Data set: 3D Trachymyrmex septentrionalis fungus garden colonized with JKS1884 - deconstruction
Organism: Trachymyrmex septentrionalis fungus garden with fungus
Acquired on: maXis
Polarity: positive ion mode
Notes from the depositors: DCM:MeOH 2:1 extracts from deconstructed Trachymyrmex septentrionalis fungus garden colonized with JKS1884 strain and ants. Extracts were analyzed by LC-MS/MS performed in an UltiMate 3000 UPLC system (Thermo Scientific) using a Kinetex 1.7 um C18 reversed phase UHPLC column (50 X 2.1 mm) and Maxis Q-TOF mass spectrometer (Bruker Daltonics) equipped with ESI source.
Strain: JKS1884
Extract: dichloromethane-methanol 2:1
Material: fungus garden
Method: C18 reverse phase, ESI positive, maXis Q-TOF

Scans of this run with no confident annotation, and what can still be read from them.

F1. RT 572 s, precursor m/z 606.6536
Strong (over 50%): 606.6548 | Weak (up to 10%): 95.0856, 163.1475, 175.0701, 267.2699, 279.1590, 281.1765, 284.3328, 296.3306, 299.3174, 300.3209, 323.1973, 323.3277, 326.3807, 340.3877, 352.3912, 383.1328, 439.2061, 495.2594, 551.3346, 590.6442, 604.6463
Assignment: Low-mass fragments fit 163.1475 C12H19+, 95.0856 C7H11+.

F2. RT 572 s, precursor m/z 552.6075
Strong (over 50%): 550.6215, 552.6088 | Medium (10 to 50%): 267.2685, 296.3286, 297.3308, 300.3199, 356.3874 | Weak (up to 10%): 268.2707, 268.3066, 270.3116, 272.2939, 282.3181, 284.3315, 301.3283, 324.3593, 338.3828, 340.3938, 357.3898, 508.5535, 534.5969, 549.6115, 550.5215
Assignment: Tentative composition C37H78NO+.

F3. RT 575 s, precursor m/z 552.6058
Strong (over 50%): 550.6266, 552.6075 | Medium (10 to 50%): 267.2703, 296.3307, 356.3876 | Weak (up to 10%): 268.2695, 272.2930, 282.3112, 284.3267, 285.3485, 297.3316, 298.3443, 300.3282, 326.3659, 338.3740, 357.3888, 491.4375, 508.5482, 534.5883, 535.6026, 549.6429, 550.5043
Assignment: Tentative composition C37H78NO+.

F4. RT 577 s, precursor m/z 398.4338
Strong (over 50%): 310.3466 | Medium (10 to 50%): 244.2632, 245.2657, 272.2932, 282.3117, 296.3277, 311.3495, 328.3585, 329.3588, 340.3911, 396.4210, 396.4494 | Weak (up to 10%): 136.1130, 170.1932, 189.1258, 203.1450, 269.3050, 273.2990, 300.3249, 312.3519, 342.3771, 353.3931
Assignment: Tentative composition C26H56NO+. A better scan would help confirm this.

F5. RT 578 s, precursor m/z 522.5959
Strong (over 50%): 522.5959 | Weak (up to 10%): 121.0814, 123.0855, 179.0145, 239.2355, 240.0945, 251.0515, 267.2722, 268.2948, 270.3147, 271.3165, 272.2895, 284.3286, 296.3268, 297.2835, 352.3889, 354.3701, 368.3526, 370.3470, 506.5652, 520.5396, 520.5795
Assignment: Tentative composition C36H76N+.

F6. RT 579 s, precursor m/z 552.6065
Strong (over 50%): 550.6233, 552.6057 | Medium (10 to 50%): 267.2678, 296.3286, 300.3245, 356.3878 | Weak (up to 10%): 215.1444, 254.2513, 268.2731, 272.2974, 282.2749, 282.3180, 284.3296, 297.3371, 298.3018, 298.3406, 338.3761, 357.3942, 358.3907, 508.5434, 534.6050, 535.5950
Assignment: Tentative composition C37H78NO+.

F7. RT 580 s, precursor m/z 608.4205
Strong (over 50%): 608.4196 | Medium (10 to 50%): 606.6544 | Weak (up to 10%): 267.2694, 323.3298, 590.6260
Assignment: Tentative composition C36H60NNaO3P+. Another ion of the same compound would help confirm this.

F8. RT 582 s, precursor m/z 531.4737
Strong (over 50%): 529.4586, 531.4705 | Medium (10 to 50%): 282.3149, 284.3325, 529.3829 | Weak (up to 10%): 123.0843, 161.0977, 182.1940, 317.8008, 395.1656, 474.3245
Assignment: Tentative formulas, best first: C30H63N2O5+ 0.08.

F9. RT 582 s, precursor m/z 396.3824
Strong (over 50%): 310.3460 [C21H44N+ loss of C4H6O2], 394.4035 | Medium (10 to 50%): 244.2685, 282.3188, 311.3538, 312.3487, 328.3588 [C21H46NO+ loss of C4H4O], 354.3704 | Weak (up to 10%): 100.1135, 107.0867 [C8H11+], 156.1720, 245.2613, 254.2779, 272.2921, 326.3840, 339.3871, 341.3628, 353.3538, 353.3995, 354.3458, 376.2162, 394.2224
Assignment: Tentative composition C25H50NO2+. A better scan would help confirm this. Estimated probability 0.86.

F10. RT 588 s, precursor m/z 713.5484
Strong (over 50%): 433.3061 [C28H42NaO2+] | Medium (10 to 50%): 434.3118, 713.5493 [C46H74NaO4+ precursor] | Weak (up to 10%): 435.3214
Assignment: Tentative composition C46H74NaO4+. Likely class: Steroids and steroid derivatives. Estimated probability 0.63.
Structure candidates for C46H74O4 [M+Na]+, most likely first: CCCCCC=CCC=CCCCCCCCC(=O)OC1CCC2(C)C3CCC4(C)C(C(C)C=CC(C)C(C)C)CCC4C34C=CC2(C1)OO4, p=0.30; Erinarol B, CCCCCC=CCC=CCCCCCCCC(=O)OC1C2=C3CCC(C(C)C=CC(C)C(C)C)C3(C)CCC2C2(C)CCC(O)CC23OC13, p=0.06; CCCCCC=CCC=CCCCCCCCC(=O)OC1CCC2(C)C3CCC4(C)C(CCC4C(C)C=CC(C)C(C)C)C3=CC(=O)C2(O)C1 (in silico), p=0.03; other, p=0.61

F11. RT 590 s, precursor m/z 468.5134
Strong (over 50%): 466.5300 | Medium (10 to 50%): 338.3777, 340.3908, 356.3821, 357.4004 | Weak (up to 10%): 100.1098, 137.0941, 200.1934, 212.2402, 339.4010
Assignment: Tentative composition C31H66NO+. The call may need more than this one scan. Much of the strong signal is not assigned to this ion.

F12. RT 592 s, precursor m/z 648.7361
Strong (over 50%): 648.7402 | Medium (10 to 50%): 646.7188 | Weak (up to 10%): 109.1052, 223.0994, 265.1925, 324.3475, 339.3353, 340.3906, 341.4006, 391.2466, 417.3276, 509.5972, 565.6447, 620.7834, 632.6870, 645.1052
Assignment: Tentative composition C45H94N+. A better scan would help confirm this.

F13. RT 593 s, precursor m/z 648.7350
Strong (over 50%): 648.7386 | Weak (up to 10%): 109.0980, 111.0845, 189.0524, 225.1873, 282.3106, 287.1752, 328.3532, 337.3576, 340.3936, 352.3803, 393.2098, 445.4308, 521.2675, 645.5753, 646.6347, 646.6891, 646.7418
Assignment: Tentative composition C45H94N+. A better scan would help confirm this.

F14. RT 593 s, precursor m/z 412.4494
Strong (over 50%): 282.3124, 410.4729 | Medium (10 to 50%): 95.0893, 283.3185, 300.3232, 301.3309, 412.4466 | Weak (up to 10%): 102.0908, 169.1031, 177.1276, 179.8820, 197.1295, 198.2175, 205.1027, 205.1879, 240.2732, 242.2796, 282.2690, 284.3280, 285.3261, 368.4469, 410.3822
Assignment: Tentative composition C27H58NO+. A better scan would help confirm this. Much of the strong signal is not assigned to this ion.

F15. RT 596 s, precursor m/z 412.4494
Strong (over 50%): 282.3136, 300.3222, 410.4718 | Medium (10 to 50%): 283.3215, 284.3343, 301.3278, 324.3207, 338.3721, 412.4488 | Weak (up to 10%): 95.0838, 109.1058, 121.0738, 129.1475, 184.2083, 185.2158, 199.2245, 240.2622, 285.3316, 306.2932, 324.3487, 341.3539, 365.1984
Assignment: Tentative composition C27H58NO+. A better scan would help confirm this. Much of the strong signal is not assigned to this ion.

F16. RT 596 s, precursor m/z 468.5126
Strong (over 50%): 338.3777 [C23H48N+], 356.3882 [C23H50NO+], 466.5308 | Medium (10 to 50%): 183.1746 [C12H23O+], 340.3946 [C23H50N+], 357.3972, 465.4303 | Weak (up to 10%): 109.1007 [C8H13+], 168.1774, 175.0280, 212.2323, 216.2309, 230.2622, 241.1461, 241.2465, 285.3304, 311.3410, 339.3642 [C23H47O+], 358.3966, 406.3936, 424.4594, 466.4383
Assignment: The ion is C31H66NO+. Likely class: Organonitrogen compounds. A better scan would help confirm this. Estimated probability 0.93.

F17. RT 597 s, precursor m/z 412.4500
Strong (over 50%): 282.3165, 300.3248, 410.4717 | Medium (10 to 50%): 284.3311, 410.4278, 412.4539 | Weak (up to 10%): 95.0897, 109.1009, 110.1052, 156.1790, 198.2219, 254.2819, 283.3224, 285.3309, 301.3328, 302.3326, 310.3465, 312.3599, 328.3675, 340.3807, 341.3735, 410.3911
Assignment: The ion is C27H58NO+. A better scan would help confirm this.

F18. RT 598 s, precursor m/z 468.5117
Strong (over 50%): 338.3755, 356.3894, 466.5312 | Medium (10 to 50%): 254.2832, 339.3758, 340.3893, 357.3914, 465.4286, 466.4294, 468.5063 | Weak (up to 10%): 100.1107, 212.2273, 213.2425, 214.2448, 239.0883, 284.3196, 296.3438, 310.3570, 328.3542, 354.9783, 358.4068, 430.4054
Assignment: Tentative composition C31H66NO+. Much of the strong signal is not assigned to this ion.

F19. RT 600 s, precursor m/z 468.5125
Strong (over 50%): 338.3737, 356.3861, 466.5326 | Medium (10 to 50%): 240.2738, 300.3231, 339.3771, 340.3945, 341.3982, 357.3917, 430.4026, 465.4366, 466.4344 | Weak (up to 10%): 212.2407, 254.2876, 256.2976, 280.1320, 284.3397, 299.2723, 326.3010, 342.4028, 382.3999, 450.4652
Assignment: The ion is C31H66NO+. A better scan would help confirm this. Much of the strong signal is not assigned to this ion.

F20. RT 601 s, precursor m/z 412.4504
Strong (over 50%): 282.3158 [C19H40N+], 300.3262 [C19H42NO+] | Medium (10 to 50%): 283.3199, 284.3310 [C19H42N+], 301.3312, 312.3583, 328.3584 [C21H46NO+ loss of C6H12], 410.4701, 412.4478 [C27H58NO+ precursor] | Weak (up to 10%): 108.0551, 116.1092, 156.1780, 184.2061 [C12H26N+], 254.2855, 268.2982, 270.2819, 285.3370, 310.3425, 313.3621, 324.3525, 396.4208 [C26H54NO+ loss of CH4], 410.3728
Assignment: Tentative composition C27H58NO+. Estimated probability 0.74.

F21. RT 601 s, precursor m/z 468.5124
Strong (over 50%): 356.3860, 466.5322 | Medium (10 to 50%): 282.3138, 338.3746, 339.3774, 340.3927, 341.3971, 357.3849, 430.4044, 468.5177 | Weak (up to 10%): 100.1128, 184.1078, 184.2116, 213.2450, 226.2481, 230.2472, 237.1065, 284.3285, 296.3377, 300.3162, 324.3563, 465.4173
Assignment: Tentative composition C31H66NO+. Much of the strong signal is not assigned to this ion.

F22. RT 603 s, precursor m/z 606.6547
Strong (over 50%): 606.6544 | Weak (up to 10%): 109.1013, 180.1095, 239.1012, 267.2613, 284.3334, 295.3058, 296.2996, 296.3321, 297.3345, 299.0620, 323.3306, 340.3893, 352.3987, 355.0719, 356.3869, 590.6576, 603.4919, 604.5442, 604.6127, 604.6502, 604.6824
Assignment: Reads as siloxane background ion. A better scan would help confirm this. Estimated probability 0.93.
